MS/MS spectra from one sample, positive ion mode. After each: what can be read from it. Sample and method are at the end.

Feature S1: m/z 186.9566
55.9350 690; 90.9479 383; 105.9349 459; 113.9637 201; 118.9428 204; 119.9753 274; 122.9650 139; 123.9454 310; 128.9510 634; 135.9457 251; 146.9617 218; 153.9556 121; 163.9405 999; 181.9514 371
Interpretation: Reads as inorganic or metal-containing ion. Retention 508 s.

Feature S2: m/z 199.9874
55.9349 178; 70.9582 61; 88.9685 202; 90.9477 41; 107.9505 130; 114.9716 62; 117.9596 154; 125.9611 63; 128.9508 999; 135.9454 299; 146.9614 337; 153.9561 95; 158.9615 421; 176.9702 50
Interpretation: Reads as inorganic or metal-containing ion. Retention 514 s.

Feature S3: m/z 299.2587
57.0704 782 C4H9+; 67.0546 450 C5H7+; 69.0702 560 C5H9+; 71.0859 799 C5H11+; 81.0701 999 C6H9+; 83.0857 763 C6H11+; 85.1013 301 C6H13+; 95.0856 941 C7H11+; 97.1014 648 C7H13+; 109.1012 567 C8H13+; 123.1169 366 C9H15+; 245.2269 389 C18H29+; 263.2373 383 C18H31O+; 299.2586 312 precursor
Interpretation: Ion C18H35O3+, likely [M+H]+ of C18H34O3; structure open. Retention 514 s.
Structure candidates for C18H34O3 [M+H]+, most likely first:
  30% 9-Oxooctadecanoic acid, CCCCCCCCCC(=O)CCCCCCCC(=O)O
  5% 10-Oxooctadecanoic acid, CCCCCCCCC(=O)CCCCCCCCC(=O)O
  4% FA 18:1+1O, CCCCCCCCC1OC1CCCCCCCC(=O)O
  61% other

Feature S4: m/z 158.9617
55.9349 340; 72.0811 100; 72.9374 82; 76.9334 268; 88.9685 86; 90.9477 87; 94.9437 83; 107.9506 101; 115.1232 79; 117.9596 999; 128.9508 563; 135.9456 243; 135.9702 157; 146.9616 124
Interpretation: Reads as inorganic or metal-containing ion. Retention 515 s.

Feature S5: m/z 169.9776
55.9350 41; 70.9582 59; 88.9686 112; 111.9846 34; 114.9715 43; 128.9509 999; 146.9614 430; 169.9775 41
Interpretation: Reads as inorganic or metal-containing ion. Retention 519 s.

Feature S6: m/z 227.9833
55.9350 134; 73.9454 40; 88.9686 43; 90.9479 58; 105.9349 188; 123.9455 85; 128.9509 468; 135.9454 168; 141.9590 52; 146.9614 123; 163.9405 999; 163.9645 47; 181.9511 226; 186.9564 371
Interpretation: Reads as inorganic or metal-containing ion. Retention 526 s.

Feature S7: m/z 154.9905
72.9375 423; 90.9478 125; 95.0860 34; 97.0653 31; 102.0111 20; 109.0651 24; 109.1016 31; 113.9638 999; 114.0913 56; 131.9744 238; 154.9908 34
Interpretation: Reads as inorganic or metal-containing ion. Retention 527 s.

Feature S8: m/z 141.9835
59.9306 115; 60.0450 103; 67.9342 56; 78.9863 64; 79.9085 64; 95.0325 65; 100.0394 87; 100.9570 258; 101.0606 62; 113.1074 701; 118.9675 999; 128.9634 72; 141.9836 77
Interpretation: Not annotated. Retention 528 s.

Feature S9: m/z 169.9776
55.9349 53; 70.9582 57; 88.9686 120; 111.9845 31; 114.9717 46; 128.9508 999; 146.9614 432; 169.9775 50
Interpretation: Reads as inorganic or metal-containing ion. Retention 540 s.

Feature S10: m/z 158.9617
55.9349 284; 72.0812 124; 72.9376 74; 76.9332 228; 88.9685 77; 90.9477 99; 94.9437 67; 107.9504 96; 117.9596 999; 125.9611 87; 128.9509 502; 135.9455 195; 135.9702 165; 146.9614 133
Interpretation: Reads as inorganic or metal-containing ion. Retention 540 s.

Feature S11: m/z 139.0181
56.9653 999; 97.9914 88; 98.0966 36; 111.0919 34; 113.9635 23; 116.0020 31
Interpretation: Likely calcium adduct ion: CaC4H7N2O+. This scan alone may not settle the call. Retention 550 s.

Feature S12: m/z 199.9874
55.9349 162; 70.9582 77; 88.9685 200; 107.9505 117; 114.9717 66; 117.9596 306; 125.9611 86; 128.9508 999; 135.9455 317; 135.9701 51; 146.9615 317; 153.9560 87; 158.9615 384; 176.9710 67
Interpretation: Reads as inorganic or metal-containing ion. Retention 556 s.

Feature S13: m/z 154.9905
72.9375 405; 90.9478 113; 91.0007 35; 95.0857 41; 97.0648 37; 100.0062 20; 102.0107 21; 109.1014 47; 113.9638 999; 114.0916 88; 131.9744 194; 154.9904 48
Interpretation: Reads as inorganic or metal-containing ion. Retention 558 s.

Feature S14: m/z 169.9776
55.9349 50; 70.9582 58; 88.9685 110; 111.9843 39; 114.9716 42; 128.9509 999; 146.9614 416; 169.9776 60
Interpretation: Reads as inorganic or metal-containing ion. Retention 561 s.

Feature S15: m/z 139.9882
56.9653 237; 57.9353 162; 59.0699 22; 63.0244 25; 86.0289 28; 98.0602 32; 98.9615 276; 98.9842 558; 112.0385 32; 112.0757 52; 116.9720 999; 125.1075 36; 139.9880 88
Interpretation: Reads as inorganic or metal-containing ion. Retention 563 s.

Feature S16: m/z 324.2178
57.0704 254 C4H9+; 69.0701 46 C5H9+; 71.0860 101 C5H11+; 81.0703 108 C6H9+; 83.0859 46 C6H11+; 85.1017 69 C6H13+; 97.1011 49 C7H13+; 135.1176 57 C10H15+; 149.0236 999 C8H5O3+; 149.1329 49 C11H17+; 153.1277 61 C10H17O+; 163.1492 54 C12H19+; 247.2424 91; 265.2528 51
Interpretation: Ion C18H30NO4+, likely [M+NH4]+ of C18H26O4; structure open. Retention 568 s.

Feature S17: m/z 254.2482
55.0548 159 C4H7+; 57.0704 273 C4H9+; 69.0702 425 C5H9+; 71.0860 163 C5H11+; 81.0701 266 C6H9+; 83.0857 562 C6H11+; 95.0856 258 C7H11+; 97.1015 413 C7H13+; 121.1015 235 C9H13+; 135.1172 242 C10H15+; 149.1325 148; 219.2111 461 C16H27+; 237.2218 316 C16H29O+; 254.2483 999 precursor
Interpretation: Ion C16H32NO+, likely [M+H]+ of C16H31NO; structure open. Class: Fatty Acyls. Retention 577 s.

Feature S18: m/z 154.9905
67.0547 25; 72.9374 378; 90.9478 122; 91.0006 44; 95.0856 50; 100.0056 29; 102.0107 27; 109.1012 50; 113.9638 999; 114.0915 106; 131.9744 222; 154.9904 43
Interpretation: Reads as inorganic or metal-containing ion. Retention 579 s.

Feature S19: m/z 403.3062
57.0705 418 C4H9+; 69.0339 999 C4H5O+; 71.0858 282 C5H11+; 81.0339 269 C5H5O+; 81.0701 254 C6H9+; 83.0493 431 C5H7O+; 83.0858 180 C6H11+; 85.0286 198 C4H5O2+; 85.1014 182 C6H13+; 95.0854 410 C7H11+; 109.1013 159 C8H13+; 111.0443 314 C6H7O2+; 129.0547 925 C6H9O3+; 385.2964 222 C22H41O5+
Interpretation: [M+H]+ of C22H42O6; a weak lead is Span 40, CCCCCCCCCCCCCCCC(=O)OCC(O)C1OCC(O)C1O or something close to it. Class: Fatty Acyls. Retention 586 s.
Structure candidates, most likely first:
  66% Span 40, CCCCCCCCCCCCCCCC(=O)OCC(O)C1OCC(O)C1O as [M+H]+
  7% CCCCCCCCCCCCCCCC(=O)OC(C(O)CO)C(O)C(O)CO as [M+H-H2O]+
  6% CCCCCCCCCCCCCCCC(=O)OC(CO)C(O)C(O)C(O)CO as [M+H-H2O]+
  5% 2,3,4,5,6-pentahydroxyhexyl hexadecanoate, CCCCCCCCCCCCCCCC(=O)OCC(O)C(O)C(O)C(O)CO as [M+H-H2O]+
  4% CCCCCCCCCCCCCCCC(=O)OC(CO)C1OCC(O)C1O as [M+H]+
  12% other

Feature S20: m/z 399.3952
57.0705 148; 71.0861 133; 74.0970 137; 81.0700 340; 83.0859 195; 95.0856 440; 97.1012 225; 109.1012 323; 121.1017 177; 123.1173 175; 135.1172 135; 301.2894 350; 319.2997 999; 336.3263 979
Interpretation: Candidate ion formulas, none certain: C24H51N2O2+, score 0.39. Retention 587 s.

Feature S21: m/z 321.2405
69.0703 104 C5H9+; 81.0701 258 C6H9+; 83.0858 113 C6H11+; 93.0698 78 C7H9+; 95.0856 198 C7H11+; 97.1011 91 C7H13+; 109.1009 171 C8H13+; 119.0857 79 C9H11+; 123.1167 100 C9H15+; 137.1324 72 C10H17+; 245.2264 211 C18H29+; 263.2372 378 C18H31O+; 280.2640 394; 321.2404 999 precursor
Interpretation: Ion C18H34NaO3+, likely [M+Na]+ of C18H34O3; structure open. Class: Fatty Acyls. This ion alone may not settle the call. Retention 591 s.

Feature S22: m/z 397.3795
57.0704 119 C4H9+; 67.0547 286 C5H7+; 69.0704 88 C5H9+; 81.0701 577 C6H9+; 83.0857 94 C6H11+; 95.0856 532 C7H11+; 97.1013 112 C7H13+; 109.1013 420 C8H13+; 123.1170 247 C9H15+; 137.1324 116 C10H17+; 161.1326 81 C12H17+; 317.2838 106; 335.2949 999; 352.3215 833 C22H42NO2+
Interpretation: Ion formula probably C24H49N2O2+. This ion alone may not settle the call. Retention 595 s.

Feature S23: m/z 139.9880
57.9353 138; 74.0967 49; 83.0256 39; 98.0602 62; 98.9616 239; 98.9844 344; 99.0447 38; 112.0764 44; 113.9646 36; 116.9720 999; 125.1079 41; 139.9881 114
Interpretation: Reads as inorganic or metal-containing ion. Retention 595 s.

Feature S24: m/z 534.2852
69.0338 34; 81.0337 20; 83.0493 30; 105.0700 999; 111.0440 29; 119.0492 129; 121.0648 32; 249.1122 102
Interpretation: Candidate ion formulas, none certain: C32H40NO6+, score 0.62. If C32H40NO6+: peaks explained: 249.1122 C14H17O4+, 119.0492 C8H7O+, 105.0700 C8H9+. Retention 596 s.

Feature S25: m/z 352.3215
57.0696 133 C4H9+; 67.0538 357 C5H7+; 69.0694 177 C5H9+; 81.0691 703 C6H9+; 83.0847 211 C6H11+; 95.0845 707; 97.1002 143; 109.1013 432 C8H13+; 121.1013 133 C9H13+; 123.1169 259 C9H15+; 135.1168 121 C10H15+; 317.2844 143 C22H37O+; 335.2947 999 C22H39O2+; 352.3215 298 precursor
Interpretation: A weak lead: FA 22:3, C22H38O2, [M+NH4]+. Retention 599 s.

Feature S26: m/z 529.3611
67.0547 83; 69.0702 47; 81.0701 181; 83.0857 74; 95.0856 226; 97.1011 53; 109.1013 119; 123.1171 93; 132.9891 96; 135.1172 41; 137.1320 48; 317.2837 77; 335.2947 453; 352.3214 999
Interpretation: Candidate ion formulas, none certain: C26H49N4O7+, score 0.19. Retention 600 s.

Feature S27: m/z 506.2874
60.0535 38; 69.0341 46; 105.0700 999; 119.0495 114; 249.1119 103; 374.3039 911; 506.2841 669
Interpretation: Candidate ion formulas, none certain: C24H45NO8P+, score 0.08. Retention 602 s.

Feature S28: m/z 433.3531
57.0340 951 C3H5O+; 57.0705 679 C4H9+; 71.0859 677 C5H11+; 75.0444 842 C3H7O2+; 81.0702 353 C6H9+; 83.0857 269 C6H11+; 85.1013 445 C6H13+; 95.0856 679 C7H11+; 97.1013 376 C7H13+; 109.1013 355 C8H13+; 123.1170 193 C9H15+; 131.0703 354 C6H11O3+; 341.3053 999 C21H41O3+; 415.3420 282 C24H47O5+
Interpretation: [M+H]+ of C24H48O6; a weak lead is 3-(2,3-Dihydroxypropoxy)-2-hydroxypropyl stearate, CCCCCCCCCCCCCCCCCC(=O)OCC(O)COCC(O)CO or something close to it. Class: Glycerolipids. Retention 610 s.
Structure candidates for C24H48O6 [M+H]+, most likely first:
  59% 3-(2,3-Dihydroxypropoxy)-2-hydroxypropyl stearate, CCCCCCCCCCCCCCCCCC(=O)OCC(O)COCC(O)CO
  7% [2-(2,3-dihydroxypropoxy)-3-hydroxypropyl] octadecanoate, CCCCCCCCCCCCCCCCCC(=O)OCC(CO)OCC(O)CO
  6% CCCCCCCCCCCCCCCCCC(=O)OC(CO)COCC(O)CO
  3% CC(C)CCCCCCCCCCCCCCC(=O)OCC(O)COCC(O)CO
  25% other

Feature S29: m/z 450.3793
57.0341 443 C3H5O+; 57.0704 359 C4H9+; 71.0859 265 C5H11+; 75.0443 575 C3H7O2+; 81.0702 191 C6H9+; 83.0855 191 C6H11+; 85.1014 177 C6H13+; 95.0855 310 C7H11+; 97.1013 193 C7H13+; 109.1015 249 C8H13+; 131.0704 291 C6H11O3+; 267.2669 179; 341.3056 999 C21H41O3+; 415.3425 824 C24H47O5+
Interpretation: [M+NH4]+ of C24H48O6; a weak lead is 3-(2,3-Dihydroxypropoxy)-2-hydroxypropyl stearate, CCCCCCCCCCCCCCCCCC(=O)OCC(O)COCC(O)CO or something close to it. Class: Glycerolipids. Retention 612 s.
Structure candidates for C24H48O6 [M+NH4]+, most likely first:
  53% 3-(2,3-Dihydroxypropoxy)-2-hydroxypropyl stearate, CCCCCCCCCCCCCCCCCC(=O)OCC(O)COCC(O)CO
  9% CCCCCCCCCCCCCCCCCC(=O)OC(CO)COCC(O)CO
  5% CC(C)CCCCCCCCCCCCCCC(=O)OCC(O)COCC(O)CO
  3% [2-(2,3-dihydroxypropoxy)-3-hydroxypropyl] octadecanoate, CCCCCCCCCCCCCCCCCC(=O)OCC(CO)OCC(O)CO
  30% other

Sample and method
Species: Mus musculus
Acquired on: Q Exactive
Study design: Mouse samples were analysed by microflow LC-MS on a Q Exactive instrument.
Preparation in this study: Microflow LC on a Q Exactive.
This injection: method: microflow LC, Q Exactive
Data set: 07192021 samples QE data
